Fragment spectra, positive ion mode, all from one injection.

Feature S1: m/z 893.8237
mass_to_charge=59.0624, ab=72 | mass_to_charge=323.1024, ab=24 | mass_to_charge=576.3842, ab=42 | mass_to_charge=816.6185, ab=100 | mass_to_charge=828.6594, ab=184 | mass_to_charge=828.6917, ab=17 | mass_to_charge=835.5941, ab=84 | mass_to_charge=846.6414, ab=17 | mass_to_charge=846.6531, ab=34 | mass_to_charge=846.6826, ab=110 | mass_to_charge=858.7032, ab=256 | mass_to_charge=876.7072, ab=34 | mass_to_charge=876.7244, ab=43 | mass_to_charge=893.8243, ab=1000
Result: Tentative composition C55H109N2O6+. This ion alone may not settle the call. RT 968 s.

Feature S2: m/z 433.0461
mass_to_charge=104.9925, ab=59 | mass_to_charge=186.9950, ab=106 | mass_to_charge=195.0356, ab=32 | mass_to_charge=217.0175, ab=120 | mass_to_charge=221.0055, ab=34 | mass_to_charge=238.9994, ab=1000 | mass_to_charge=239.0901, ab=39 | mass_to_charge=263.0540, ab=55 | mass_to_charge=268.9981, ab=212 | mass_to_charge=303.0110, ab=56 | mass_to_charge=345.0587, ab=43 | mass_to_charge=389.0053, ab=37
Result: Tentative formulas, best first: C14H17N4O8S2+ (score 0.17, explains 93%); C17H18KN2O7S+ (score 0.12, explains 92%); C16H18ClN2O8S+ (score 0.11, explains 89%). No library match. RT 1030 s.

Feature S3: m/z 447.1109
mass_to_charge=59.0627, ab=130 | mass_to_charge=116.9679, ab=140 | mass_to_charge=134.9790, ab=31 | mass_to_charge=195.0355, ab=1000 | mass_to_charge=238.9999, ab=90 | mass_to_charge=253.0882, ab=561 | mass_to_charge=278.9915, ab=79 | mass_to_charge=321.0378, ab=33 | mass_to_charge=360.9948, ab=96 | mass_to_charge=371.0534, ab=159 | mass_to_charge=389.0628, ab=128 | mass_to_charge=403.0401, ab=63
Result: Tentative formulas, best first: C21H18F3N4O2S+ (score 0.19, explains 71%). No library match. RT 1048 s.

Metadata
Sample origin: Mus musculus
Material: Retina
Genotype: db/db diabetic
Method: positive ion mode
Health: diabetic
Dataset: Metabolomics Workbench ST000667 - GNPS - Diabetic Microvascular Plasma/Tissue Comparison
Keywords: Metabolomics Workbench, ST000667, MS analysis
